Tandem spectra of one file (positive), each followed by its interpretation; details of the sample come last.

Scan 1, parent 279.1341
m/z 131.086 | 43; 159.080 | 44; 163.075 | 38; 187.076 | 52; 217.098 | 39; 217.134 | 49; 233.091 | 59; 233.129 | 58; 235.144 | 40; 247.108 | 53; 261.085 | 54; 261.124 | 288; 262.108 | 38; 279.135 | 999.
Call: Precursor loses H2O to 261.124, CH4O to 247.108, CO2 to 235.144, CH2O2 to 233.129. Best ion formula, uncertain: C14H19N2O4+. Retention time: 104 s.

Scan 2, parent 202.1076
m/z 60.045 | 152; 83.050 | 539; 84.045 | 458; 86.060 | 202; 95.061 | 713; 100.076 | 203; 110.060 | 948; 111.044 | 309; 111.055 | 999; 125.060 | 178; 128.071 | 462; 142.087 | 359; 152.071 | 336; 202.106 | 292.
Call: Precursor loses C2H4O2 to 142.087, C3H9NO2 to 111.044. The ion is C9H16NO4+. Retention time: 104 s.

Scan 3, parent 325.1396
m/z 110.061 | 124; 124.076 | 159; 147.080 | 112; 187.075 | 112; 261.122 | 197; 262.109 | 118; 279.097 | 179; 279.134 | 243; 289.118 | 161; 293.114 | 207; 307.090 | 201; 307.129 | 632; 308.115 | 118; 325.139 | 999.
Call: Precursor loses NH3 to 308.115, CH4O to 293.114, CH2O2 to 279.134. Best ion formula, uncertain: C15H21N2O6+. Retention time: 106 s.

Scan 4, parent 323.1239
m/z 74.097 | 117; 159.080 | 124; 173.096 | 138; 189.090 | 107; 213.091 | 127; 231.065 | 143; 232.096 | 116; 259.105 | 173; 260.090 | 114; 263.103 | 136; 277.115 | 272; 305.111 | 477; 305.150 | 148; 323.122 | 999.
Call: Precursor loses C2H4O2 to 263.103. Low-mass fragments fit 173.096 C12H13O+, 74.097 C4H12N+. Formula: undetermined. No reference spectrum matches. Retention time: 106 s.

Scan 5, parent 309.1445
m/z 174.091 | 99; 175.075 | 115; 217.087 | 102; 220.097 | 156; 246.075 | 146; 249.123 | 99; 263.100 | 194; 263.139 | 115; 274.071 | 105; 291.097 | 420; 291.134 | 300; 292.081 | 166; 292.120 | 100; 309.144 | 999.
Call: Precursor loses NH3 to 292.120, H2O to 291.134, CH2O2 to 263.139, C2H4O2 to 249.123. Best ion formula, uncertain: C15H21N2O5+. A better scan would help confirm this. Retention time: 106 s.

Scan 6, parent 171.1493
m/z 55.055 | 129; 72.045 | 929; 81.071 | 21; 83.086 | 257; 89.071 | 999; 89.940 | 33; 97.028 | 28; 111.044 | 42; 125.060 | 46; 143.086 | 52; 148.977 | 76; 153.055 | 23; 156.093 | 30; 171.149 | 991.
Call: C9H19N2O+; most likely C9H18N2O as [M+H]+. No structure assigned. Retention time: 107 s.
Ranked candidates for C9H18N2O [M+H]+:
0.14 3-Cyclohexyl-1,1-dimethylurea, CN(C)C(=O)NC1CCCCC1
0.86 something else

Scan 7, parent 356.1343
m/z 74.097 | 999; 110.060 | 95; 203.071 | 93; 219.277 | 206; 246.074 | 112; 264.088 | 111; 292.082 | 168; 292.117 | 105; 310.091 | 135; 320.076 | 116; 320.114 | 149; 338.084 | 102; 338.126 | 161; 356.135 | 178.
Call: Precursor loses H2O to 338.126, 2 H2O to 320.114. C16H22NO8+; most likely C16H21NO8 as [M+H]+. No structure assigned. A better scan would help confirm this. Retention time: 108 s.

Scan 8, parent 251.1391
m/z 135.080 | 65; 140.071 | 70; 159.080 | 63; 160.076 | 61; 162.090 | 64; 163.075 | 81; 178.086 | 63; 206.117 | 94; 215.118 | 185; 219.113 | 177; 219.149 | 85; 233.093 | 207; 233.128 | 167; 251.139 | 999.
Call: Precursor loses H2O to 233.128, CH4O to 219.113, 2 H2O to 215.118, C3H9NO2 to 160.076. The ion is C13H19N2O3+. Retention time: 108 s.
Ranked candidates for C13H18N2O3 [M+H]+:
0.10 Cladosin C (major tautomer), CC(C)=C1NC(=O)C(C(=N)C=CCC(C)O)=C1O
0.90 something else

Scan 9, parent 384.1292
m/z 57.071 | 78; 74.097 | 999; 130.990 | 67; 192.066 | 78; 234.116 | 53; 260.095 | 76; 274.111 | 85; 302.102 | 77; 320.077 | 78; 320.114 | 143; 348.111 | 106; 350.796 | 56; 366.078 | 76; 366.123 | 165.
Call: Precursor loses CH2O2 + H2O to 320.114. C17H22NO9+; most likely C17H21NO9 as [M+H]+. No structure assigned. A better scan would help confirm this. Retention time: 108 s.

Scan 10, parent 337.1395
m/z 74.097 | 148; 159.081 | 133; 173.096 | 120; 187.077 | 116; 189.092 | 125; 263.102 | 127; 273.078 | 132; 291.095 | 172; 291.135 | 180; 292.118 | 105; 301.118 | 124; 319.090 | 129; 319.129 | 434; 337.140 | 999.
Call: Precursor loses H2O to 319.129, CH3NO to 292.118, CH2O2 to 291.135. C16H21N2O6+; most likely C16H20N2O6 as [M+H]+. No structure assigned. A better scan would help confirm this. Retention time: 109 s.

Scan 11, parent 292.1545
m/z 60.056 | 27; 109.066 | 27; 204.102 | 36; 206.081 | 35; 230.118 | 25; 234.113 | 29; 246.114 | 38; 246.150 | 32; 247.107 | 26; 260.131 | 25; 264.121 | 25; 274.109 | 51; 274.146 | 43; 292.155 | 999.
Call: Precursor loses H2O to 274.146, CH2O2 to 246.150, C2H6O to 246.114. The ion is C16H22NO4+. Retention time: 111 s.
Ranked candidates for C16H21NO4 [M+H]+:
0.14 4-cyano-4-(3,4-dimethoxyphenyl)-5-methylhexanoic acid, COc1ccc(C(C#N)(CCC(=O)O)C(C)C)cc1OC
0.86 something else

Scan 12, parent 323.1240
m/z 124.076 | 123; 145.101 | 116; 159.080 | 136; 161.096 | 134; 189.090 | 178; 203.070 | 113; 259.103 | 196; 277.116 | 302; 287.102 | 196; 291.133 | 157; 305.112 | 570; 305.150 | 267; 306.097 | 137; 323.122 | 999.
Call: Low-mass fragments fit 145.101 C11H13+, 124.076 C7H10NO+. Formula: undetermined. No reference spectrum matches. Retention time: 111 s.

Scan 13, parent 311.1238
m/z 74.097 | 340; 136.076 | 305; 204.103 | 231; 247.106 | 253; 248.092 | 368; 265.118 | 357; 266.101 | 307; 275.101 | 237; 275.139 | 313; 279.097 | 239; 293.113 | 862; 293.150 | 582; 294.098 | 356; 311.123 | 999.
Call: Precursor loses NH3 to 294.098. Low-mass fragments fit 136.076 C8H10NO+, 74.097 C4H12N+. Possible markers: 136.076 (tyrosine immonium). Formula: undetermined. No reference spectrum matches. Retention time: 112 s.

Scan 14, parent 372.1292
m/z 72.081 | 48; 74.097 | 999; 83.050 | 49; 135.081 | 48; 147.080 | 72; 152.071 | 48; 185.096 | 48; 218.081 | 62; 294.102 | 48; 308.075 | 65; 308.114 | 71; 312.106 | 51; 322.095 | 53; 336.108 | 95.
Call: C16H22NO9+; most likely C16H21NO9 as [M+H]+. No structure assigned. A better scan would help confirm this. Retention time: 112 s.

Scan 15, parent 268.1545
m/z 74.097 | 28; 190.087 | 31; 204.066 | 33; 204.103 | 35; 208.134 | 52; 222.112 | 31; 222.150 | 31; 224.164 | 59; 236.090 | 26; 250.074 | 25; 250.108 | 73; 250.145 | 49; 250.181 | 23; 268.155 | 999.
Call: Precursor loses H2O to 250.145, CH2O2 to 222.150, C2H4O2 to 208.134. Best ion formula, uncertain: C14H22NO4+. Retention time: 112 s.
Ranked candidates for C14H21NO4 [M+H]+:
0.24 3,5-diethoxycarbonyl-1,4-dihydrocollidine, CCOC(=O)C1=C(C)NC(C)=C(C(=O)OCC)C1C
0.05 Aspersitin, CCC(C)C(=O)C1=C(N)C(C)(O)C(=O)C(C)=C1OC
0.71 something else

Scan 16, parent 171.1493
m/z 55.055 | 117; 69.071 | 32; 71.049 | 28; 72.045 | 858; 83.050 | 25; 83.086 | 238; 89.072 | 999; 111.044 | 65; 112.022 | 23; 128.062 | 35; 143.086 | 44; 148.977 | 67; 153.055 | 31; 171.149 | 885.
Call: C9H19N2O+; most likely C9H18N2O as [M+H]+. No structure assigned. Retention time: 113 s.
Ranked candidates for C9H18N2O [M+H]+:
0.14 3-Cyclohexyl-1,1-dimethylurea, CN(C)C(=O)NC1CCCCC1
0.86 something else

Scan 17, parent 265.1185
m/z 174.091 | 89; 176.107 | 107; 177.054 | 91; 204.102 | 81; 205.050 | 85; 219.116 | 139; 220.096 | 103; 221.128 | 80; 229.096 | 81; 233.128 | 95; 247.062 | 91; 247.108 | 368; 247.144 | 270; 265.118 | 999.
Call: Precursor loses H2O to 247.108. The ion is C13H17N2O4+. A better scan would help confirm this. Retention time: 113 s.

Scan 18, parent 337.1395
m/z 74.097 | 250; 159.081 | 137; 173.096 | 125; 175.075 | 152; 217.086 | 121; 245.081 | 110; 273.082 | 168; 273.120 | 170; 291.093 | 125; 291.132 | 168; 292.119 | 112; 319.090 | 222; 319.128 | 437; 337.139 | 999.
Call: Precursor loses CH3NO to 292.119. Best ion formula, uncertain: C16H21N2O6+. A better scan would help confirm this. Retention time: 115 s.

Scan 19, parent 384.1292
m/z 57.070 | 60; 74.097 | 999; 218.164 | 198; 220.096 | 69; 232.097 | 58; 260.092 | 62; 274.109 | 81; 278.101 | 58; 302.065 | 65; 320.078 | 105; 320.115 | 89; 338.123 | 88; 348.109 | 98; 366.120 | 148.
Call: Precursor loses H2O to 366.120. Best ion formula, uncertain: C17H22NO9+. Retention time: 115 s.

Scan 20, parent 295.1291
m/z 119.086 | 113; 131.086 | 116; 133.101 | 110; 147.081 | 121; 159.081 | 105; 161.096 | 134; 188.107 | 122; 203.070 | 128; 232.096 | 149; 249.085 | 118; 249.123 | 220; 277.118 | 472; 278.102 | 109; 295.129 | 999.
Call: C14H19N2O5+; most likely C14H18N2O5 as [M+H]+. No structure assigned. Retention time: 116 s.

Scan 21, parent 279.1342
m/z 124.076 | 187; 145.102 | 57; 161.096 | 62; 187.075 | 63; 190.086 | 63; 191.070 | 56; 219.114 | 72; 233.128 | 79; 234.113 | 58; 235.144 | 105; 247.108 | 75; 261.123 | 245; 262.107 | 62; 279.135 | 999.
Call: Precursor loses CH4O to 247.108, CO2 to 235.144, CH3NO to 234.113, C2H4O2 to 219.114. Best ion formula, uncertain: C14H19N2O4+. Retention time: 116 s.

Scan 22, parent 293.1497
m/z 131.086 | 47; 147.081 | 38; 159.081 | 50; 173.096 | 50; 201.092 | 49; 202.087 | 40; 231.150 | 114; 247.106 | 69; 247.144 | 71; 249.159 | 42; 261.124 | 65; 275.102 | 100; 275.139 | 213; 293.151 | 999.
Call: Precursor loses H2O to 275.139, CH4O to 261.124, CH2O2 to 247.144, C3H9NO2 to 202.087. Best ion formula, uncertain: C15H21N2O4+. Retention time: 116 s.

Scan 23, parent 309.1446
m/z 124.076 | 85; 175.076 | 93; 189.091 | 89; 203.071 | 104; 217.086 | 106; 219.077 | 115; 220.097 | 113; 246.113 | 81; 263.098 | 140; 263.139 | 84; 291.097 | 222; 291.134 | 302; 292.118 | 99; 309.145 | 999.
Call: Precursor loses NH3 to 292.118, H2O to 291.134, CH2O2 to 263.139. C15H21N2O5+; most likely C15H20N2O5 as [M+H]+. No structure assigned. Retention time: 117 s.

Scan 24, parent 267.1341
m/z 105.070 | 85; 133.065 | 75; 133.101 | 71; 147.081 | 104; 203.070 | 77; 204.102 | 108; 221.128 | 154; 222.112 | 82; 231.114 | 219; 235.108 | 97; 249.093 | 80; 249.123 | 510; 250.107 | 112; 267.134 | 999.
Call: Precursor loses CH4O to 235.108, 2 H2O to 231.114, CH3NO to 222.112, CH2O2 to 221.128. The ion is C13H19N2O4+. Retention time: 118 s.

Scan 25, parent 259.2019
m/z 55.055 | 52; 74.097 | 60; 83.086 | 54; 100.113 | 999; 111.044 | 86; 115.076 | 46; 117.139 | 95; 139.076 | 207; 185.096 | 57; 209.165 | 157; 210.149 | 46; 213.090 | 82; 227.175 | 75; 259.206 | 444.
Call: [M+H]+ of C13H26N2O3; best candidate, uncertain: 7-(6-aminohexylamino)-7-oxoheptanoic acid, NCCCCCCNC(=O)CCCCCC(=O)O. Retention time: 118 s.
Ranked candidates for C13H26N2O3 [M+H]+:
0.62 7-(6-aminohexylamino)-7-oxoheptanoic acid, NCCCCCCNC(=O)CCCCCC(=O)O
0.08 methyl 6-(6-aminohexylamino)-6-oxohexanoate, COC(=O)CCCCC(=O)NCCCCCCN
0.30 something else

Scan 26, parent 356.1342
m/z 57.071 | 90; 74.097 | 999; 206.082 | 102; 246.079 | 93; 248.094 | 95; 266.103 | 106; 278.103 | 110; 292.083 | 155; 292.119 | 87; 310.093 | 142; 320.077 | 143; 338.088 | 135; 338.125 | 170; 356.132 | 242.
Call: Precursor loses H2O to 338.125, C2H6O to 310.093. Best ion formula, uncertain: C16H22NO8+. A better scan would help confirm this. Retention time: 120 s.

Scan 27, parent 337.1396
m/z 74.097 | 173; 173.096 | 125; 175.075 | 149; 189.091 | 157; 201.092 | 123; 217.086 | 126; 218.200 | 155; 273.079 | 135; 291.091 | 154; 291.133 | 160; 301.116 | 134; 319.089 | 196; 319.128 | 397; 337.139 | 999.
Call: Low-mass fragments fit 173.096 C12H13O+, 74.097 C4H12N+. Formula: undetermined. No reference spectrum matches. Retention time: 120 s.

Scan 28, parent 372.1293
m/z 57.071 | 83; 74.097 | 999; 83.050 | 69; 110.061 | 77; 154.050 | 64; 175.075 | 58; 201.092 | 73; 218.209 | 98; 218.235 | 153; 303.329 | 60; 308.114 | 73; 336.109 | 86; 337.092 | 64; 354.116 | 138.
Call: Best ion formula, uncertain: C16H22NO9+. Retention time: 121 s.

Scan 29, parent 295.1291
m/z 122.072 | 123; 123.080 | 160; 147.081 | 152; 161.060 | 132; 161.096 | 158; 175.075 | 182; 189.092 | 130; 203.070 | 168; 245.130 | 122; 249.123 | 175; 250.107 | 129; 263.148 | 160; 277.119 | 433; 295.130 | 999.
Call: Precursor loses H2O to 277.119. Best ion formula, uncertain: C14H19N2O5+. Retention time: 122 s.

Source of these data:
Source given for the study: environmental samples
Mass spectrometer: Q Exactive HF
Preparation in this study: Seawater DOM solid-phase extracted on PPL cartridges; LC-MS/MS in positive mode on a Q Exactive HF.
Setting: ocean cast 43
Material: seawater dissolved organic matter
Method: LC-MS/MS positive mode, Q Exactive HF
Extract: PPL solid-phase extraction
Title: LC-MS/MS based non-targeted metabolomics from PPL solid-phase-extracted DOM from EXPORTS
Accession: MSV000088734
